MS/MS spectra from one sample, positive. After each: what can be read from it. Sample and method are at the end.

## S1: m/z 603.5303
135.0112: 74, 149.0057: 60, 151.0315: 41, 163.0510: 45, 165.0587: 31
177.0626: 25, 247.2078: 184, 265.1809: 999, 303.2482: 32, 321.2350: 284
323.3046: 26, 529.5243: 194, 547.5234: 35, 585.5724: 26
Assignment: Ion formula C39H71O4+; adduct and structure open. This scan alone may not settle the call. Observed at 56.5 min.

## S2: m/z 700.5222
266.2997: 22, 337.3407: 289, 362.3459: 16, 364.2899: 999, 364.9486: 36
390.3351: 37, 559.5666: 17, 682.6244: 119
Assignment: Ion formula C39H75NO7P+; adduct and structure open. This scan alone may not settle the call. Observed at 55.7 min.

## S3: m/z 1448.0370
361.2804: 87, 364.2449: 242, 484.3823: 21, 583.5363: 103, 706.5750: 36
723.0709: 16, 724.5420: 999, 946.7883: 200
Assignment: Ion formula probably C82H149N2O14P2+. This ion alone may not settle the call. Some main peaks are unassigned, so the spectrum may be mixed. Observed at 55.5 min.

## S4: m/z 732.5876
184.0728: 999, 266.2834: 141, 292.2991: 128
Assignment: Probably PC O-33:1, C41H82NO7P, as [M+H]+. Observed at 56.0 min.
Peaks:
- 184.0728 = C5H15NO4P+
- 266.2834 = C18H36N+
- 292.2991 = C20H38N+

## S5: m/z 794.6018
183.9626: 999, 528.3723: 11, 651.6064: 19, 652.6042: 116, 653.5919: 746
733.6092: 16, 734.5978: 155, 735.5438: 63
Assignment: Ion formula probably C46H85NO7P+. This scan alone may not settle the call. Observed at 56.6 min.

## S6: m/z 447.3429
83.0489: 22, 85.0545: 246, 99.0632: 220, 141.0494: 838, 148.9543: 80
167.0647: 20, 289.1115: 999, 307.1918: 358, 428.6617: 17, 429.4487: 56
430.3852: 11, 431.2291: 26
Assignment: Ion formula probably C28H47O4+. This scan alone may not settle the call. Some main peaks are unassigned, so the spectrum may be mixed. Observed at 56.4 min.

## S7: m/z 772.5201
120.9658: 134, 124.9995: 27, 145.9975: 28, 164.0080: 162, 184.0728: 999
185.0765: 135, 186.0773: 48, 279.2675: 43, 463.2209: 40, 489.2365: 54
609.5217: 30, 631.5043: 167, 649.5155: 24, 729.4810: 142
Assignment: Ion formula probably C43H76NNaO7P+. Observed at 55.9 min.
Peaks:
- 164.0080 = C2H8NNaO4P+
- 279.2675 = C19H35O+
- 489.2365 = C25H39NaO6P+
- 631.5043 = C41H68NaO3+
- 729.4810 = C41H71NaO7P+ loss of C2H5N

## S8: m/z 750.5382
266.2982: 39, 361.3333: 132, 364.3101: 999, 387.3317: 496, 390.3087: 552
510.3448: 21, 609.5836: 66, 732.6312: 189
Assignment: Ion formula probably C43H77NO7P+. This scan alone may not settle the call. Observed at 55.8 min.
Peaks:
- 361.3333 = C24H43NO+•

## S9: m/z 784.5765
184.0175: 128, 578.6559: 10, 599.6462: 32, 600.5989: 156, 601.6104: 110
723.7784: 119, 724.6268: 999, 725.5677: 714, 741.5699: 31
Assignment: Ion formula probably C44H83NO8P+. This scan alone may not settle the call. Some main peaks are unassigned, so the spectrum may be mixed. Observed at 56.0 min.

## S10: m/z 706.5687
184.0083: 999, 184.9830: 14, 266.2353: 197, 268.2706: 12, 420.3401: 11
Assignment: Ion formula probably C39H81NO7P+. This scan alone may not settle the call. Observed at 55.4 min.

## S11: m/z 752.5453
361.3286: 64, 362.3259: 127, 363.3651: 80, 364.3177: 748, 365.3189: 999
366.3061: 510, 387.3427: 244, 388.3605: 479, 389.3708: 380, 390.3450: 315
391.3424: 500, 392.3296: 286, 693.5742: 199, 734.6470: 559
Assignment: Ion formula probably C43H77NO7P+. What was isolated is the M+2 isotope of that ion. Observed at 55.7 min.

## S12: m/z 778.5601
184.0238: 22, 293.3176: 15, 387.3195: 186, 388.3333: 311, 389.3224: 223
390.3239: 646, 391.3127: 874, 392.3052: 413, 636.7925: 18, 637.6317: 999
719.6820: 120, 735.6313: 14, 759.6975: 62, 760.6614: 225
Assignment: Ion formula probably C45H79NO7P+. What was isolated is the M+2 isotope of that ion. Observed at 56.3 min.

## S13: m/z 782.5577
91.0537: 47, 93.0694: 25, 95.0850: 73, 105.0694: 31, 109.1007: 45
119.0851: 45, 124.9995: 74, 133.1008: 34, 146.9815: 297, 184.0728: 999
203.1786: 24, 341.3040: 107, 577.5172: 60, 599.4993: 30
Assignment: Ion formula probably C42H82NNaO8P+. This scan alone may not settle the call. Observed at 57.3 min.
Peaks:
- 91.0537 = C7H7+
- 95.0850 = C7H11+
- 109.1007 = C8H13+
- 119.0851 = C9H11+
- 146.9815 = C2H5NaO4P+
- 341.3040 = C21H41O3+

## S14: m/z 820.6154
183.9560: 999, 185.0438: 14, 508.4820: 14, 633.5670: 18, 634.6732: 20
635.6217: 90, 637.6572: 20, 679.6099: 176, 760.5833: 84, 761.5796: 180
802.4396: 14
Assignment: Ion formula probably C48H87NO7P+. Observed at 57.0 min.
Peaks:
- 761.5796 = C46H82O6P+ loss of C2H5NO

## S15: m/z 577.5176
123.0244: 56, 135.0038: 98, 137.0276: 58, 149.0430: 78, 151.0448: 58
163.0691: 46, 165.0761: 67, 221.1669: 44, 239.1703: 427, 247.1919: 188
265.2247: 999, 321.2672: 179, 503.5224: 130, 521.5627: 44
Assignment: Ion formula probably C37H69O4+. This scan alone may not settle the call. Observed at 56.1 min.

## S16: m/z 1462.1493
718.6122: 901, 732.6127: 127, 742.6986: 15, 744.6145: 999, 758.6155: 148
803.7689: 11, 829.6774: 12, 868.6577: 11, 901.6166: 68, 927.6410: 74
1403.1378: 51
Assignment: Ion formula C80H164N2NaO14P2+; adduct and structure open. This ion alone may not settle the call. Some main peaks are unassigned, so the spectrum may be mixed. Observed at 57.2 min.

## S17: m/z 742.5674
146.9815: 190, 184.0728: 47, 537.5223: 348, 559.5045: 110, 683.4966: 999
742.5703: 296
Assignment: Likely formula C40H82NO7P ([M+Na]+, ion C40H82NNaO7P+). Observed at 57.3 min.
Peaks:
- 146.9815 = C2H5NaO4P+
- 537.5223 = C35H69O3+
- 683.4966 = C37H73NaO7P+ loss of C3H9N
- 742.5703 = C40H82NNaO7P+ precursor

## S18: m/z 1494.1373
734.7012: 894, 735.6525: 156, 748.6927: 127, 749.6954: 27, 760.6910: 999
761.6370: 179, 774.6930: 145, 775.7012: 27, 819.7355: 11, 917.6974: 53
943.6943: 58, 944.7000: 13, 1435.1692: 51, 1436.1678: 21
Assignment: Ion formula probably C80H164N2NaO16P2+. This ion alone may not settle the call. Some main peaks are unassigned, so the spectrum may be mixed. Observed at 55.1 min.

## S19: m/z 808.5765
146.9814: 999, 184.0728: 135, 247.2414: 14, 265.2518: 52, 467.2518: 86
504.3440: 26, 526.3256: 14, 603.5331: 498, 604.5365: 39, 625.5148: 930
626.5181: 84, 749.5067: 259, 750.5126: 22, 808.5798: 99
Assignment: Ion formula C44H84NNaO8P+; adduct and structure open. Observed at 55.9 min.
Peaks:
- 146.9814 = C2H5NaO4P+
- 265.2518 = C18H33O+
- 467.2518 = C23H41NaO6P+
- 749.5067 = C41H75NaO8P+ loss of C3H9N
- 808.5798 = C44H84NNaO8P+ precursor

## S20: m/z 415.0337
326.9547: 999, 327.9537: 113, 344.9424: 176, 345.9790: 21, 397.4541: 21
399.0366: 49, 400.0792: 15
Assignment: Reads as inorganic or metal-containing ion. Observed at 55.7 min.

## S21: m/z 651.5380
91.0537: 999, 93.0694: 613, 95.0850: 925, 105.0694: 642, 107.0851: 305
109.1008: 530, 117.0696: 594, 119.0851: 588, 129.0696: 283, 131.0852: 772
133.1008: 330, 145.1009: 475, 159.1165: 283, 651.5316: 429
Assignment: By mass alone: 159.1165 C12H15+, 145.1009 C11H13+, 133.1008 C10H13+, 131.0852 C10H11+, 129.0696 C10H9+, 119.0851 C9H11+, 117.0696 C9H9+, 109.1008 C8H13+, 107.0851 C8H11+, 105.0694 C8H9+, 95.0850 C7H11+, 93.0694 C7H9+, 91.0537 C7H7+. Tentative formulas, best first: C36H75O9+, score 0.10. Observed at 56.5 min.

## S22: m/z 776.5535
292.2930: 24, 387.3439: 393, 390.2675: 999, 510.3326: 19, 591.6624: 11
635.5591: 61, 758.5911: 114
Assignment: Ion formula C45H79NO7P+; adduct and structure open. This scan alone may not settle the call. Observed at 56.0 min.

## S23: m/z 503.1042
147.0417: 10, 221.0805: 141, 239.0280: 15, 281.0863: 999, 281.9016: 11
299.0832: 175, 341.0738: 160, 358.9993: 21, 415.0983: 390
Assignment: Reads as siloxane background ion. This scan alone may not settle the call. Observed at 55.7 min.

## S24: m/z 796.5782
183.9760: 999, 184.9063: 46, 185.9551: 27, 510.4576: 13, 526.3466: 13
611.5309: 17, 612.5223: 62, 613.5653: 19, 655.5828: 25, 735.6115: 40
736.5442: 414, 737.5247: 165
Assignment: Ion formula probably C45H83NO8P+. This scan alone may not settle the call. Observed at 54.8 min.

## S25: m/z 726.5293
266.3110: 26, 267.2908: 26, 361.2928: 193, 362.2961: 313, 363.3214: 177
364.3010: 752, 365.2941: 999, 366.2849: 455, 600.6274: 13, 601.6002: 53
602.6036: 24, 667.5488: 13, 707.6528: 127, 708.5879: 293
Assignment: Ion formula probably C41H75NO7P+. What was isolated is the M+2 isotope of that ion. Observed at 55.4 min.

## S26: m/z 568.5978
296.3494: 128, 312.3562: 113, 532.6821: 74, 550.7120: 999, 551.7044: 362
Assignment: Ion formula C37H78NO2+; adduct and structure open. This scan alone may not settle the call. Observed at 57.1 min.

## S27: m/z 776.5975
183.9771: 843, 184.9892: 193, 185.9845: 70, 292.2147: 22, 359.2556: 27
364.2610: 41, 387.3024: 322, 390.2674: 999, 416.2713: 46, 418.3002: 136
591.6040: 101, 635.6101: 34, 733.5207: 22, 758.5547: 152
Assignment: Ion formula probably C46H82NO8+. This scan alone may not settle the call. Observed at 57.0 min.

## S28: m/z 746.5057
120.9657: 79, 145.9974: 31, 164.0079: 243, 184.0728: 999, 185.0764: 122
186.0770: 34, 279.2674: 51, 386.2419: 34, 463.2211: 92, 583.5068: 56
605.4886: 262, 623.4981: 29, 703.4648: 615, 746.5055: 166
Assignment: Ion formula probably C41H74NNaO7P+. Class: Glycerophospholipids. Observed at 55.6 min.
Peaks:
- 164.0079 = C2H8NNaO4P+
- 279.2674 = C19H35O+
- 463.2211 = C23H37NaO6P+
- 605.4886 = C39H66NaO3+
- 703.4648 = C39H69NaO7P+ loss of C2H5N
- 746.5055 = C41H74NNaO7P+ precursor

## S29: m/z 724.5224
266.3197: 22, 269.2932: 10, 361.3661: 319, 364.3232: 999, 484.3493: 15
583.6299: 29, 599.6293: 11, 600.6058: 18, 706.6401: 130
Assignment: Ion formula C41H75NO7P+; adduct and structure open. This scan alone may not settle the call. Observed at 56.0 min.

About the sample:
Organism or sample type: Homo sapiens
MS platform: LTQ Orbitrap Velos
Preparation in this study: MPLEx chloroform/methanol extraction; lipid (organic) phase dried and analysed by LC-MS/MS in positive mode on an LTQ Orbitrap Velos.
Sample metadata: time: 18 hours; treatment: mock infection; material: Calu-3 2B4 cells; method: lipidomics, positive mode
Data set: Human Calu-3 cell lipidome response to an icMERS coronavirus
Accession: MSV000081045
